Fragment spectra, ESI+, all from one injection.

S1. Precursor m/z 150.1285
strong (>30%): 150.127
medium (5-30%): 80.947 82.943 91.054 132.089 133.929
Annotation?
Precursor loses C3H9N to 91.054. Tentative composition C10H16N+. Observed at 772 s.

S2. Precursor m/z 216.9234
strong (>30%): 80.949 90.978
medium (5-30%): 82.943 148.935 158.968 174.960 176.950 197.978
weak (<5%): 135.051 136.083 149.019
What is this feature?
Probably not a sample metabolite as such: salt cluster ion, C2H2O4ClNa4+. Confidence 0.97. Observed at 786 s.

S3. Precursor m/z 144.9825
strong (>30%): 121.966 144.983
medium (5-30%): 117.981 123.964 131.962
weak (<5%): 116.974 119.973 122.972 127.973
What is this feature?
Likely inorganic or metal-containing ion. Confidence 0.80. Observed at 788 s.

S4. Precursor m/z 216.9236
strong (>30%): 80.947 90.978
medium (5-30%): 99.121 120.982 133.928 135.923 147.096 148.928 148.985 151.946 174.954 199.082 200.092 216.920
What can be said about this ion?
Probably not a sample metabolite as such: salt cluster ion, C2O2ClF3Na3+. A better scan would help confirm this. Confidence 0.95. Observed at 790 s.

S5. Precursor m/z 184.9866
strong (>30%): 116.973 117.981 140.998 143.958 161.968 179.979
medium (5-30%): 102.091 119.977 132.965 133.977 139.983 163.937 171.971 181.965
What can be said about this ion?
Likely inorganic or metal-containing ion. Confidence 0.80. Observed at 791 s.

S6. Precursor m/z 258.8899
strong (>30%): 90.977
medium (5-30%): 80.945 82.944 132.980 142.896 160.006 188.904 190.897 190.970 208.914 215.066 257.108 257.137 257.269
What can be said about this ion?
Likely inorganic or metal-containing ion. A better scan would help confirm this. Confidence 0.76. Observed at 796 s.

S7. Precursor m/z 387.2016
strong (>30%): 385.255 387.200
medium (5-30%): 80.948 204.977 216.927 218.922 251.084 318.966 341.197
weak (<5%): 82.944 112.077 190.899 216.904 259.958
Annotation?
Precursor loses CH2O2 to 341.197. Observed at 800 s.

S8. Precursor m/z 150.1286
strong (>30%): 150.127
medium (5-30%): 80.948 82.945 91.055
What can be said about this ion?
Precursor loses C3H9N to 91.055. Composition C10H16N+; not identified further. Observed at 804 s.

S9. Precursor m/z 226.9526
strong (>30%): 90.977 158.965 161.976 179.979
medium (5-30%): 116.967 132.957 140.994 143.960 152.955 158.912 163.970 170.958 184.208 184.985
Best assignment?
Likely inorganic or metal-containing ion. A better scan would help confirm this. Confidence 0.74. Observed at 806 s.

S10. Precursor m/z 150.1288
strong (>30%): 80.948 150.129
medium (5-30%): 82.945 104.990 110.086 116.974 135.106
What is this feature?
Tentative composition C10H16N+. Observed at 807 s.

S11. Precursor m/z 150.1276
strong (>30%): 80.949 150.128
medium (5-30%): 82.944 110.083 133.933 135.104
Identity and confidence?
Tentative composition C10H16N+. Observed at 808 s.

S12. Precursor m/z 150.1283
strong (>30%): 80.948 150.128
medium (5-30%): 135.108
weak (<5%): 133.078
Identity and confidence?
Tentative composition C10H16N+. A better scan would help confirm this. Observed at 810 s.

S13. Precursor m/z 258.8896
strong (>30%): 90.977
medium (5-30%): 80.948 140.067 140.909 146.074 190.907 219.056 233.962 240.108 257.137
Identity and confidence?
Likely inorganic or metal-containing ion. Confidence 0.80. Observed at 813 s.

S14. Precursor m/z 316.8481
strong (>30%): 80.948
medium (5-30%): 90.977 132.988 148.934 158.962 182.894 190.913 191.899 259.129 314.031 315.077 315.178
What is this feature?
Likely inorganic or metal-containing ion. A better scan would help confirm this. Confidence 0.77. Observed at 816 s.

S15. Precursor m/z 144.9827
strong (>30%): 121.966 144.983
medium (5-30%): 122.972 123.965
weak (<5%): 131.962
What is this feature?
Likely inorganic or metal-containing ion. Confidence 0.80. Observed at 822 s.

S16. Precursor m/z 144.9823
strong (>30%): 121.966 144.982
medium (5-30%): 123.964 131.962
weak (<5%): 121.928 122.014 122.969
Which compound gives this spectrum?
Likely inorganic or metal-containing ion. Confidence 0.80. Observed at 824 s.

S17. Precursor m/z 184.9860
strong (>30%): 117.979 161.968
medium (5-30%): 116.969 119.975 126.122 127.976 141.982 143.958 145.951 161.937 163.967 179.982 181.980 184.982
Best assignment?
Likely inorganic or metal-containing ion. Confidence 0.80. Observed at 824 s.

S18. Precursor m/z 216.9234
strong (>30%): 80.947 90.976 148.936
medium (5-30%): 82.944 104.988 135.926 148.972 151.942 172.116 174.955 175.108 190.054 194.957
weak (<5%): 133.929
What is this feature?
Probably not a sample metabolite as such: salt cluster ion, C2O2ClF3Na3+. Confidence 0.97. Observed at 825 s.

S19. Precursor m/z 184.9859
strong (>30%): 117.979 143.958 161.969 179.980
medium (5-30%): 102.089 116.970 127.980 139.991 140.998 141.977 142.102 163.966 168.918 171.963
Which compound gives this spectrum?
Likely inorganic or metal-containing ion. Confidence 0.80. Observed at 825 s.

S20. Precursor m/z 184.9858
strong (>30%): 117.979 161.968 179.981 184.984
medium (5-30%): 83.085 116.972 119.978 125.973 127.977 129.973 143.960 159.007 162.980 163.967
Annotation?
Likely inorganic or metal-containing ion. Confidence 0.80. Observed at 827 s.

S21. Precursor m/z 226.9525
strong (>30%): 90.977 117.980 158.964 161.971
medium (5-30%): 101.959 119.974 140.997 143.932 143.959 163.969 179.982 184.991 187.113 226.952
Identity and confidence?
Likely inorganic or metal-containing ion. Confidence 0.80. Observed at 838 s.

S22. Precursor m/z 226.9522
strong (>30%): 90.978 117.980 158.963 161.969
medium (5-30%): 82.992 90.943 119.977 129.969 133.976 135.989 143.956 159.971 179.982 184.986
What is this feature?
Likely inorganic or metal-containing ion. Confidence 0.80. Observed at 839 s.

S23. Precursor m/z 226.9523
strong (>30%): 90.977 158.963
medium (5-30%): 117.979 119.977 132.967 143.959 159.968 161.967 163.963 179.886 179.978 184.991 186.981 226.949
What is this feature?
Likely inorganic or metal-containing ion. Confidence 0.80. Observed at 840 s.

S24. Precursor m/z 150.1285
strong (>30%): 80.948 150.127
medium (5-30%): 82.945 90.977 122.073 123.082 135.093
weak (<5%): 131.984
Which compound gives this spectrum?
Composition C10H16N+; not identified further. A better scan would help confirm this. Observed at 840 s.

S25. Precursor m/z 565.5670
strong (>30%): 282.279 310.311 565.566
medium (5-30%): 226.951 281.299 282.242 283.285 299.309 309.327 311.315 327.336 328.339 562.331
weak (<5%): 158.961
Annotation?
Likely N-[2-(hexadecanoylamino)ethyl]octadecanamide, CCCCCCCCCCCCCCCCCC(=O)NCCNC(=O)CCCCCCCCCCCCCCC or a close isomer (C36H72N2O2, [M+H]+). Likely class: Fatty Acyls. A better scan would help confirm this. Confidence 0.74. Observed at 842 s.
Ranked candidates for C36H72N2O2 [M+H]+: 0.74 N-[2-(hexadecanoylamino)ethyl]octadecanamide, CCCCCCCCCCCCCCCCCC(=O)NCCNC(=O)CCCCCCCCCCCCCCC; 0.26 not listed

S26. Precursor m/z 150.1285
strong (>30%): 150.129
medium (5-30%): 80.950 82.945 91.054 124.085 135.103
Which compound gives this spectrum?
Composition C10H16N+; not identified further. A better scan would help confirm this. Observed at 844 s.

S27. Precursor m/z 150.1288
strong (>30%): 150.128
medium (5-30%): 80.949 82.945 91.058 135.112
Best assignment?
Composition C10H16N+; not identified further. Observed at 846 s.

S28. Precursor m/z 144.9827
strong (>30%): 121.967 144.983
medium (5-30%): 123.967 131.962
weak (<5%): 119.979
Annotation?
Likely inorganic or metal-containing ion. Confidence 0.80. Observed at 854 s.

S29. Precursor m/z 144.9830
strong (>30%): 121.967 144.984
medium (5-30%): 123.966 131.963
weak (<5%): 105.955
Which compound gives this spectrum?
Likely inorganic or metal-containing ion. A better scan would help confirm this. Confidence 0.77. Observed at 855 s.

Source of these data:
Sample origin: Mus musculus
MS platform: Bruker impact HD (Q-TOF)
Preparation in this study: Untargeted LC-MS/MS on a Bruker impact HD Q-TOF of extracts from maternal and fetal tissues, serum, urine, feces and cecal content.
Material: serum
Time: embryonic day 17.5
Study: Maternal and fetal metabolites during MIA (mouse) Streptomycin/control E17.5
